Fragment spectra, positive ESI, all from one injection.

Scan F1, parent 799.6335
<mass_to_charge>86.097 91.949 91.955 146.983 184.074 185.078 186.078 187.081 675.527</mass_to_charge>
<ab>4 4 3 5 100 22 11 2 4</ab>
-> Best ion formula, uncertain: C45H88N2O7P+. Another ion of the same compound would help confirm this. Estimated probability 0.64. It comes off at 11.7 min. Energy setting: 27.5.
Fragment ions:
- 86.097 = C5H12N+
- 184.074 = C5H15NO4P+

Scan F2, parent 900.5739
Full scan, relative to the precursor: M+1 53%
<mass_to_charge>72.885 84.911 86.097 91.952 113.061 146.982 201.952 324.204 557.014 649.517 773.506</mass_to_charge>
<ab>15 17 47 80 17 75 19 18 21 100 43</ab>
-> Low-mass fragments fit 113.061 C6H9O2+, 86.097 C5H12N+. Commonly read as 86.097 (leucine or isoleucine immonium), though other structures fit. Formula: undetermined. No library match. It comes off at 11.6 min. Energy setting: 27.5.

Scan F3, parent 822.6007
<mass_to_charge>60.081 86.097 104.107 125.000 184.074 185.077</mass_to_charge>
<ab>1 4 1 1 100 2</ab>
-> Best ion formula, uncertain: C45H86NNaO8P+. Another ion of the same compound would help confirm this. Estimated probability 0.82. The spectrum may be mixed. It comes off at 11.7 min. Energy setting: 27.5.
Fragment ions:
- 86.097 = C5H12N+

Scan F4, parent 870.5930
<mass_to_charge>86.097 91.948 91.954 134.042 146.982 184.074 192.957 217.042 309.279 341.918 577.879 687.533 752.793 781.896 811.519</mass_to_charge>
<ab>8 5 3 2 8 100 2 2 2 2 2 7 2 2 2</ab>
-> Best ion formula, uncertain: C49H86NNaO8P+. Estimated probability 0.83. The spectrum may be mixed. It comes off at 11.6 min. Energy setting: 27.5.
Fragment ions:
- 86.097 = C5H12N+
- 146.982 = C2H5NaO4P+

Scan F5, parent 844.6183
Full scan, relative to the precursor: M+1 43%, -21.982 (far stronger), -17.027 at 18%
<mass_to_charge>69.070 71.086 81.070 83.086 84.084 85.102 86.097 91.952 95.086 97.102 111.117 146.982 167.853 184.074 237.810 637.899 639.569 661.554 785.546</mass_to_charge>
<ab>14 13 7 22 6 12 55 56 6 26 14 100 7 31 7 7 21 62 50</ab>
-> Likely formula C48H88NO7P ([M+Na]+, ion C48H88NNaO7P+). Estimated probability 0.83. It comes off at 11.6 min. Energy setting: 27.5.
Fragment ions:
- 69.070 = C5H9+
- 71.086 = C5H11+
- 81.070 = C6H9+
- 83.086 = C6H11+
- 85.102 = C6H13+
- 86.097 = C5H12N+
- 95.086 = C7H11+
- 97.102 = C7H13+
- 111.117 = C8H15+
- 146.982 = C2H5NaO4P+
- 785.546 = C45H79NaO7P+ (C3H9N lost)

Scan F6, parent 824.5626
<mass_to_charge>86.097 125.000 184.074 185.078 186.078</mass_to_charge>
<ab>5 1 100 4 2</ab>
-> Best ion formula, uncertain: C44H84KNO8P+. Another ion of the same compound would help confirm this. Estimated probability 0.54. The spectrum may be mixed. It comes off at 11.6 min. Energy setting: 27.5.
Fragment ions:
- 86.097 = C5H12N+

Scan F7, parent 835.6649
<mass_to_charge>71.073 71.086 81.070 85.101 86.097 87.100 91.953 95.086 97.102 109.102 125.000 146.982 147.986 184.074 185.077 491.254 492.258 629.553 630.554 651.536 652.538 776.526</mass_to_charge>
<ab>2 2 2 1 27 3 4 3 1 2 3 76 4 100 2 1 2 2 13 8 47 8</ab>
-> Likely the lipid SM 44:5;O2 (C49H91N2O6P, [M+H]+). The spectrum may be mixed. It comes off at 11.6 min. Energy setting: 27.5.

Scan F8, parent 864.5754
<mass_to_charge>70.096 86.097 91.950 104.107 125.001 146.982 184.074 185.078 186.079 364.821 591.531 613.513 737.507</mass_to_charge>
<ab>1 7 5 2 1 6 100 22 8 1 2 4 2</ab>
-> [M+H]+ of C48H82NO10P; a weak lead is CCCCCC=CCC(O)C=CC=CCC=CCCCC(=O)OC(COC(=O)CCCCCCCCCCc1oc(CCC)c(C)c1C)COP(=O)([O-])OCC[N+](C)(C)C or something close to it. Estimated probability 0.51. The spectrum may be mixed. It comes off at 11.6 min. Energy setting: 27.5.
Fragment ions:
- 86.097 = C5H12N+
- 184.074 = C5H15NO4P+

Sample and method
MS platform: Thermo Q Exactive Orbitrap
Run type: pooled QC
Sample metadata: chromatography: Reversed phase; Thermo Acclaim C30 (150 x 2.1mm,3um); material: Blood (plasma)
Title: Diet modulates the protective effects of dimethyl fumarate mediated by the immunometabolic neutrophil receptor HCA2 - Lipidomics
